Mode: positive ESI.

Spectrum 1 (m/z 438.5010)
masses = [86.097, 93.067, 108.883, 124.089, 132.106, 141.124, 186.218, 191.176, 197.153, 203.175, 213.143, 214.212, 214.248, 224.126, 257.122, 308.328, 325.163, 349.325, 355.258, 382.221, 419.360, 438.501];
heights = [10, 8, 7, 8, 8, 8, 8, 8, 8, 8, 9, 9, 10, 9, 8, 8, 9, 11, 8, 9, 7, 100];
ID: Tentative composition C30H64N+. This scan alone may not settle the call. Retention 636 s.

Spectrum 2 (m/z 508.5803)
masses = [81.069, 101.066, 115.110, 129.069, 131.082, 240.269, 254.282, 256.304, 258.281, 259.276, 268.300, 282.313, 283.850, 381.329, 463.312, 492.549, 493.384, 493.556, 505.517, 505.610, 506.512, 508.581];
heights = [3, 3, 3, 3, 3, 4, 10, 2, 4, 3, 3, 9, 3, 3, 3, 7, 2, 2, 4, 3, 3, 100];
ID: Tentative composition C35H74N+. This scan alone may not settle the call. Retention 639 s.

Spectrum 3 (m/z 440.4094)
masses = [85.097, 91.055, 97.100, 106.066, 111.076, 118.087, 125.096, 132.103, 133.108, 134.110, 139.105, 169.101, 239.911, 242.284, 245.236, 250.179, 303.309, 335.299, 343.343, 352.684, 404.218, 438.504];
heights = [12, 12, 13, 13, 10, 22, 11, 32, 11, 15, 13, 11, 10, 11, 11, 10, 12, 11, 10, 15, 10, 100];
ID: Tentative composition C27H54NO3+. This scan alone may not settle the call. Retention 640 s.

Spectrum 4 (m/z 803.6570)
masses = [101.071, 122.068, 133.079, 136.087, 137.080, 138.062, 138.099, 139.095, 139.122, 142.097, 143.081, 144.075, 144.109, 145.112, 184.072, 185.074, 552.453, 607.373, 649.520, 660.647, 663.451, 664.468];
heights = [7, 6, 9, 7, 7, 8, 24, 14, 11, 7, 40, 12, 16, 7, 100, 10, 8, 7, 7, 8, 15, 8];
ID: Small ions: 139.122 C8H15N2+, 101.071 C4H9N2O+. Retention 643 s.

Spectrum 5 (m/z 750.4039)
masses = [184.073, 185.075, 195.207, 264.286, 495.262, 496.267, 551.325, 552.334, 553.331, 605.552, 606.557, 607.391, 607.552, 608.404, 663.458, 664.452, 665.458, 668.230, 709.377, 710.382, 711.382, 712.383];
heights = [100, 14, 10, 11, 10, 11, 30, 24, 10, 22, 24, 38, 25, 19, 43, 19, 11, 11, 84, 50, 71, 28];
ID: No annotation. Retention 646 s.

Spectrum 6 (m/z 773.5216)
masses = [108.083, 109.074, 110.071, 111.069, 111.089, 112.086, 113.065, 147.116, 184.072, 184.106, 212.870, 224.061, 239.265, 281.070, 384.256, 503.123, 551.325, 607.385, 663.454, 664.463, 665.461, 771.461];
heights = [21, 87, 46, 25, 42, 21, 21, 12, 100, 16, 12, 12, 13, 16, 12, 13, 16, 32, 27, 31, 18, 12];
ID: Small ions: 147.116 C11H15+, 112.086 C5H10N3+. Retention 649 s.

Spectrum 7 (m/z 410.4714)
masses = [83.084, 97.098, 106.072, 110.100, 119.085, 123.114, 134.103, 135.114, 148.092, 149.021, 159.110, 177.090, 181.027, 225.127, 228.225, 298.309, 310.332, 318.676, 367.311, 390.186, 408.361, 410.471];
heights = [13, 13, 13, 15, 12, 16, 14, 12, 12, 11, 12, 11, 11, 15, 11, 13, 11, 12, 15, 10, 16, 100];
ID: Tentative composition C28H60N+. This scan alone may not settle the call. Much of the strong signal is not assigned to this ion. Retention 657 s.

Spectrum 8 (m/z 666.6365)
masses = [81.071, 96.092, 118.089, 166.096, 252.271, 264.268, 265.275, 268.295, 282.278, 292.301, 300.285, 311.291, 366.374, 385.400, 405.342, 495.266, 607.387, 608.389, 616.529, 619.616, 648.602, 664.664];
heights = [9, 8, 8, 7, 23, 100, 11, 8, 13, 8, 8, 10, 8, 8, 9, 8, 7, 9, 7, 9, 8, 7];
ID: Probably Cer 42:1;O3, C42H83NO4, as [M+H]+. Retention 660 s.

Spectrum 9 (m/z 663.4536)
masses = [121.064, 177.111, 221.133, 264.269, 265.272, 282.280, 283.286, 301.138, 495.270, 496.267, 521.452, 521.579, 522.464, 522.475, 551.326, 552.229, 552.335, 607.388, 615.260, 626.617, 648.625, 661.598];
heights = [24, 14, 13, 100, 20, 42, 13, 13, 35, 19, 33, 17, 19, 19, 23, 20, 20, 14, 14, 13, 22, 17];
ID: Neutral losses: C4H8 to 607.388. The ion is C42H64O4P+. This scan alone may not settle the call. Much of the strong signal is not assigned to this ion. Retention 663 s.

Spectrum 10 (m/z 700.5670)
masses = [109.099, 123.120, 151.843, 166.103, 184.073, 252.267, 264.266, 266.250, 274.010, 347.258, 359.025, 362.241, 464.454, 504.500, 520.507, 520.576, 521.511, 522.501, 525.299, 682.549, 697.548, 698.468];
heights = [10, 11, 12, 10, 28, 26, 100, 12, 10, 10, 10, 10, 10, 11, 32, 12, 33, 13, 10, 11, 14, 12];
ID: The ion is C40H78NO8+. This scan alone may not settle the call. Retention 664 s.

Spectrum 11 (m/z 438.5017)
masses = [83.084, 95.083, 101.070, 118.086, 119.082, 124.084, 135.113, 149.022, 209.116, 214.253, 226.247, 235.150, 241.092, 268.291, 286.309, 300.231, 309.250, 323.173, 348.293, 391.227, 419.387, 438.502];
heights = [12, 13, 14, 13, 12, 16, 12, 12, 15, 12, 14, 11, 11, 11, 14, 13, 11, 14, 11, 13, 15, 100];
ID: Tentative composition C30H64N+. This scan alone may not settle the call. Much of the strong signal is not assigned to this ion. Retention 664 s.

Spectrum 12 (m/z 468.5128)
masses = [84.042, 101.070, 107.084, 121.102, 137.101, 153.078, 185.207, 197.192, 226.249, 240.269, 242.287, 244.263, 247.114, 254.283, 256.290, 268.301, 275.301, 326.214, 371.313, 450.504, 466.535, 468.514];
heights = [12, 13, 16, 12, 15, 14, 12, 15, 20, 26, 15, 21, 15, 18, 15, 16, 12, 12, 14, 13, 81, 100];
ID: Tentative composition C31H66NO+. This scan alone may not settle the call. Much of the strong signal is not assigned to this ion. Retention 668 s.

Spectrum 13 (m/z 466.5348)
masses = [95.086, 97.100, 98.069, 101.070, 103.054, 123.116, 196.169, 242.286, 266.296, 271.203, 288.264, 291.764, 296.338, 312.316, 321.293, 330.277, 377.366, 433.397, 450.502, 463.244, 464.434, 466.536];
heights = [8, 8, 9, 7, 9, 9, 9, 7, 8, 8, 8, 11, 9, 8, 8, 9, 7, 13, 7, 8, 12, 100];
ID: Tentative composition C32H68N+. Retention 680 s.

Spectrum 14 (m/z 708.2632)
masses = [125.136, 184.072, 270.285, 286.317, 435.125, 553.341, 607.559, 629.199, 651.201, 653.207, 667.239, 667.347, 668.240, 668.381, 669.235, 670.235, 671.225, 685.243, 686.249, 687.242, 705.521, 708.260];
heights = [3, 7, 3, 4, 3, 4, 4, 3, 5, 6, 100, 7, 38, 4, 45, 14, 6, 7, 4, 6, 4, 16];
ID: Candidate ion formulas, none certain: C30H47NO16P+ (score 0.11, explains 55%). Retention 681 s.

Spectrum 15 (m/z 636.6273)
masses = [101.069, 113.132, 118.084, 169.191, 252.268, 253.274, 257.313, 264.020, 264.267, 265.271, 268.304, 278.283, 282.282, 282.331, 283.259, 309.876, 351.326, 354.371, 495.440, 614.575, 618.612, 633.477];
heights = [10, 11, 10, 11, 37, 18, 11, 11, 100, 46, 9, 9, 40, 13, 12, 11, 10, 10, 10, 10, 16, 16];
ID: Ion C41H82NO3+, likely [M+H]+ of C41H81NO3; structure open. Retention 688 s.

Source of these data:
Organism listed for the study: Pseudomonas aeruginosa group
Instrument: maXis
Study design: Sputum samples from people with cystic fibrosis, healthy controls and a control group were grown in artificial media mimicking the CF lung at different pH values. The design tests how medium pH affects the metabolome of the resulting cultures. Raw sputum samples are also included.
Sample: setting: pH 5.5; material: sputum culture in artificial CF medium
Study: WinCF pH Experiments
MassIVE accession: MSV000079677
